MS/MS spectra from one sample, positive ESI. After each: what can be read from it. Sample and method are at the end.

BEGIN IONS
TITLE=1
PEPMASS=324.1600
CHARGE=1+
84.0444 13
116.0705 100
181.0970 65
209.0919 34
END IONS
By mass alone: 116.0705 C5H10NO2+, 84.0444 C4H6NO+. Retention time: 40 s.

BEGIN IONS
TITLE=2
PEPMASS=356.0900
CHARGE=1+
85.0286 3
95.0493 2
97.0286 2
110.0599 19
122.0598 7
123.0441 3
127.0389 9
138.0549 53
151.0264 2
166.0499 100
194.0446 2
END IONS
Tentative formulas, best first: C15H19NO7P+ (score 0.71, explains 94%); C22H14NO4+ (score 0.14, explains 94%). Top candidate: [M+H]+ of C15H18NO7P. Assuming C15H19NO7P+: peaks explained: 166.0499 C8H8NO3+, 138.0549 C7H8NO2+, 127.0389 C6H7O3+, 122.0598 C7H8NO+, 110.0599 C6H8NO+. Retention time: 41 s.

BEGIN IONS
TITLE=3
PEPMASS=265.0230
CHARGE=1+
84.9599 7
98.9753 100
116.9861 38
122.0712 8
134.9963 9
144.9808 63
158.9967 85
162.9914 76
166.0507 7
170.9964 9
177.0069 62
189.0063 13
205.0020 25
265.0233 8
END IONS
Probably not a sample metabolite as such: calcium adduct ion, CaC7H13O8+. (p = 0.92). Retention time: 49 s.

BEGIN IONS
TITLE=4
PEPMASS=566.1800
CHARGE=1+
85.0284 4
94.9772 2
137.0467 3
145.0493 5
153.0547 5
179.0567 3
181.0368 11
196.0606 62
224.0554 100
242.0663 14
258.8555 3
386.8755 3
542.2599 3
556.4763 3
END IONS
Tentative formulas, best first: C33H28NO8+ (score 0.31, explains 74%). Retention time: 123 s.

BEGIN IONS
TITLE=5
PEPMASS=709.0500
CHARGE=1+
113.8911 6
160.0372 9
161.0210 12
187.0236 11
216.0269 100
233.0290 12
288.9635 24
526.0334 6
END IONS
Tentative formulas, best first: C26H22NaO22+ (score 0.17, explains 93%). Retention time: 130 s.

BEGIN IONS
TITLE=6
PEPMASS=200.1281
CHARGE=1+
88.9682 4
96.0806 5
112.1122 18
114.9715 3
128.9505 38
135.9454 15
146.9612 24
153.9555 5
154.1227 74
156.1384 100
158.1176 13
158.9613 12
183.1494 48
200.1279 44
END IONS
Ion C10H18NO3+, likely [M+H]+ of C10H17NO3; structure open. (p = 0.76). Retention time: 171 s.
Ranked candidates for C10H17NO3 [M+H]+: 1-acetamido-4-methylcyclohexane-1-carboxylic acid, CC(=O)NC1(C(=O)O)CCC(C)CC1, p=16% | something else, p=84%
Annotated peaks: 200.1279 C10H18NO3+ (precursor) | 158.1176 C8H16NO2+ loss of C2H2O | 156.1384 C9H18NO+ loss of CO2 | 154.1227 C9H16NO+ loss of CH2O2 | 112.1122 C7H14N+ loss of C3H4O3 | 96.0806 C6H10N+

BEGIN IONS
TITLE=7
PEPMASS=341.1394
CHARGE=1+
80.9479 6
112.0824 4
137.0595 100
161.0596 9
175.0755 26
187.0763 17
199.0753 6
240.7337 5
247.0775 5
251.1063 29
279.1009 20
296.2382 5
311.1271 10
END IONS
[M+H-H2O]+ of C20H22O6; a weak lead is pinoresinol, COc1cc(C2OCC3C(c4ccc(O)c(OC)c4)OCC23)ccc1O or something close to it. (p = 0.54). Retention time: 183 s.
Ranked candidates for C20H22O6 [M+H-H2O]+: pinoresinol, COc1cc(C2OCC3C(c4ccc(O)c(OC)c4)OCC23)ccc1O, p=37% | Dehydrodiconiferyl alcohol, COc1cc(C2Oc3c(OC)cc(C=CCO)cc3C2CO)ccc1O, p=9% | something else, p=54%
Annotated peaks: 311.1271 C19H19O4+ loss of CH2O | 279.1009 C18H15O3+ loss of C2H6O2 | 251.1063 C17H15O2+ loss of C3H6O3 | 199.0753 C13H11O2+ | 187.0763 C12H11O2+ | 175.0755 C11H11O2+ | 161.0596 C10H9O2+ | 137.0595 C8H9O2+

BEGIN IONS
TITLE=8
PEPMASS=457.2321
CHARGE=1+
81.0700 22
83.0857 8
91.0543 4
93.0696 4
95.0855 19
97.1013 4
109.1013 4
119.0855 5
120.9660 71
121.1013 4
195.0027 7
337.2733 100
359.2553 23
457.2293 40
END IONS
The ion is C21H39NaO7P+. Retention time: 312 s.

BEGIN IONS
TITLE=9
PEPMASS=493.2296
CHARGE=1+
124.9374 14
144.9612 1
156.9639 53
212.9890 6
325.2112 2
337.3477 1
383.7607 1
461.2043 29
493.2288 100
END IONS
Neutral losses: CH4O to 461.2043. Tentative formulas, best first: C23H43O5P2S+ (score 0.09, explains 80%). Retention time: 318 s.

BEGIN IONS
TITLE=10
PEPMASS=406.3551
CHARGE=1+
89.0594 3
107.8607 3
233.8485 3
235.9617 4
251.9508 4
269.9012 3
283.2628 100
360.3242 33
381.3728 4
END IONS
Ion C22H48NO5+, likely [M+NH4]+ of C22H44O5; structure open. Some main peaks are unassigned, so the spectrum may be mixed. Retention time: 347 s.

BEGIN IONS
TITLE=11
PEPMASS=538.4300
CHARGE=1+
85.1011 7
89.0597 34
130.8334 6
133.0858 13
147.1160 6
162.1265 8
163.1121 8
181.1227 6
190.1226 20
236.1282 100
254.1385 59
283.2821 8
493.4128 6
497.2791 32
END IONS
By mass alone: 163.1121 C11H15O+, 89.0597 C4H9O2+, 85.1011 C6H13+. Commonly read as 89.0597 (polyethylene glycol unit), though other structures fit. Tentative formulas, best first: C28H60NO8+ (score 0.42, explains 65%). Retention time: 353 s.

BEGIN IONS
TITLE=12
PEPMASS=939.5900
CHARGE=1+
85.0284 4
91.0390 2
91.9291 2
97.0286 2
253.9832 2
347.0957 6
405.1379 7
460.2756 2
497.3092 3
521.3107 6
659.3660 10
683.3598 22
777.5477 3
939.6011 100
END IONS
By mass alone: 97.0286 C5H5O2+, 91.0390 C3H7O3+, 85.0284 C4H5O2+. Retention time: 461 s.

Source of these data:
Source: Zea mays, Bacillus subtilis
Acquired on: Q-Exactive
Preparation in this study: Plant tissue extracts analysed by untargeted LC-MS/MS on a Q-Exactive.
Time: time point T4
Material: root
Dataset: Corn Time Laps II
MassIVE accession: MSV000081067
